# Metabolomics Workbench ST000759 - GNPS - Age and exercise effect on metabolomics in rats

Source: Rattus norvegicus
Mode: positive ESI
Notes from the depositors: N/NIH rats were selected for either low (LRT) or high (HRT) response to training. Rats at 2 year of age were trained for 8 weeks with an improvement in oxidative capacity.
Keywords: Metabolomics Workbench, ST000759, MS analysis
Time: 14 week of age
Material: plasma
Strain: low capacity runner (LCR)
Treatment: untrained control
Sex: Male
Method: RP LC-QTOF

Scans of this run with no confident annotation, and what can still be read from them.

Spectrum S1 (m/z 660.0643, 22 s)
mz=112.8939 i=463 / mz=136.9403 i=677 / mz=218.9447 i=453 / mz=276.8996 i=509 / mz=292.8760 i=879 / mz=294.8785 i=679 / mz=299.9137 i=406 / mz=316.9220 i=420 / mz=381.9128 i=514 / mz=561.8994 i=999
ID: Likely inorganic or metal-containing ion. Confidence 0.65.

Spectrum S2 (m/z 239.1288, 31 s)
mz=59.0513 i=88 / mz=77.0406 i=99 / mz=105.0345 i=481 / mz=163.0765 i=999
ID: Formula candidates: C13H19O4+ (37% of fragment height).

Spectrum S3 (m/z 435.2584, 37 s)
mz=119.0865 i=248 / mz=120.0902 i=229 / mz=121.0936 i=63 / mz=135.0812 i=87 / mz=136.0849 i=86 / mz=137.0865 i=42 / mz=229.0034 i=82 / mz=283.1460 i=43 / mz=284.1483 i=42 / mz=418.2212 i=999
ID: Fragments with one fitting formula: 135.0812 C9H11O+, 119.0865 C9H11+.

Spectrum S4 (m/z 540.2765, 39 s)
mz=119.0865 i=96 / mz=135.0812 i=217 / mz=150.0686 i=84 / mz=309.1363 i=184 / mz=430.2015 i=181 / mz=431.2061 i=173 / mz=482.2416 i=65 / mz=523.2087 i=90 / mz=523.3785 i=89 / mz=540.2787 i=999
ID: Fragments with one fitting formula: 135.0812 C9H11O+, 119.0865 C9H11+.

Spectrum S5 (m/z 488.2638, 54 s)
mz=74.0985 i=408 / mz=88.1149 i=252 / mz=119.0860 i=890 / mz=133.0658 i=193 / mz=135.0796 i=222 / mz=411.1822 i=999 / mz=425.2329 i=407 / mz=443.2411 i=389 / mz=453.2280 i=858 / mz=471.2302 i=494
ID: Losses from the precursor: H2O + NH3 to 453.2280, CH3NO to 443.2411. Fragments with one fitting formula: 119.0860 C9H11+.

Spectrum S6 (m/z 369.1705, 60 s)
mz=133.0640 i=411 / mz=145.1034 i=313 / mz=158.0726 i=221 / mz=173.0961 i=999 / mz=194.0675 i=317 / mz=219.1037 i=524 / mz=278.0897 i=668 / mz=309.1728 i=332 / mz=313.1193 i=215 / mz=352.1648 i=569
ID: Tentative composition C22H25O5+.

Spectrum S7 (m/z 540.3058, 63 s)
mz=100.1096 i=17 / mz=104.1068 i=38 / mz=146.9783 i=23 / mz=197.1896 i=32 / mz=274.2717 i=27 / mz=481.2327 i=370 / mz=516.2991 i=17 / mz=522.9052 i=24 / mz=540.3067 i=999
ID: C26H48NNaO7P+; most likely C26H48NO7P as [M+Na]+. No structure assigned. Likely class: Glycerophospholipids. Confidence 0.77.
Assigned peaks: 104.1068 C5H14NO+; 197.1896 C13H25O+; 481.2327 C23H39NaO7P+ loss of C3H9N; 540.3067 precursor

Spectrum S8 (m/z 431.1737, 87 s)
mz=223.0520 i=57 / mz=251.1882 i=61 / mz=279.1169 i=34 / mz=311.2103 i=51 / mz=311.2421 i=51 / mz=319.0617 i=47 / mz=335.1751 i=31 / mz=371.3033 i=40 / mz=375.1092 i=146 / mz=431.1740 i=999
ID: No confident match or formula.

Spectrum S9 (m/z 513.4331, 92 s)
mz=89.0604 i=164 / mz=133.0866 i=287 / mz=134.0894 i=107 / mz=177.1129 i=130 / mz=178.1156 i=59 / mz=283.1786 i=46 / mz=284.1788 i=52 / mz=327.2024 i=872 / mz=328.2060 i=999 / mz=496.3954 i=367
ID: Fragments with one fitting formula: 133.0866 C6H13O3+, 89.0604 C4H9O2+.

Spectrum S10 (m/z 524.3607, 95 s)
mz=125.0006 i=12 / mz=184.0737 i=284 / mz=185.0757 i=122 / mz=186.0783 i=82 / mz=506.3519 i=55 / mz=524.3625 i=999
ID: Tentative composition C26H53NO7P+. Likely class: Glycerophospholipids. The selected precursor is its M+2 isotope peak. Confidence 0.86.

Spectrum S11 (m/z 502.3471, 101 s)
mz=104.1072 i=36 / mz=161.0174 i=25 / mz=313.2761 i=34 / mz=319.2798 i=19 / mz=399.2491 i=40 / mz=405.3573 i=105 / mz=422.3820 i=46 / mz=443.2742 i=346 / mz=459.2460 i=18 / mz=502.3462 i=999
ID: Losses from the precursor: C3H9N to 443.2742, HPO3 to 422.3820. Fragments with one fitting formula: 104.1072 C5H14NO+.

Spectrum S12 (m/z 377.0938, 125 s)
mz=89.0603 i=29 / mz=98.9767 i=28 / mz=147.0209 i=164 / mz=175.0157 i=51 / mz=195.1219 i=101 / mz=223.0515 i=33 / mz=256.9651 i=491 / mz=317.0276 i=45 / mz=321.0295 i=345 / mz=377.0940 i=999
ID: Probably not a sample metabolite as such: iron adduct ion, FeC17H23NO5+. Confidence 0.82.

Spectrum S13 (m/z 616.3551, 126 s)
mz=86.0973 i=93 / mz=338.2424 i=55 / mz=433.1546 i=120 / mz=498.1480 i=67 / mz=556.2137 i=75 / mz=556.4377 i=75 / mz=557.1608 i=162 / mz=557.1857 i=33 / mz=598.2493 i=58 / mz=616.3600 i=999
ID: Fragments with one fitting formula: 86.0973 C5H12N+.

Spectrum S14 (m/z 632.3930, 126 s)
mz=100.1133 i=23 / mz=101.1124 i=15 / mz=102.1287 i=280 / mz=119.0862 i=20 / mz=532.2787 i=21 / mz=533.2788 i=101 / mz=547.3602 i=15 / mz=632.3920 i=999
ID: Fragments with one fitting formula: 119.0862 C9H11+, 102.1287 C6H16N+.

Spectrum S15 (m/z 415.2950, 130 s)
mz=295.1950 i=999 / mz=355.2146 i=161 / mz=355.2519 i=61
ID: Formula candidates: C25H39N2O3+ (94% of fragment height).
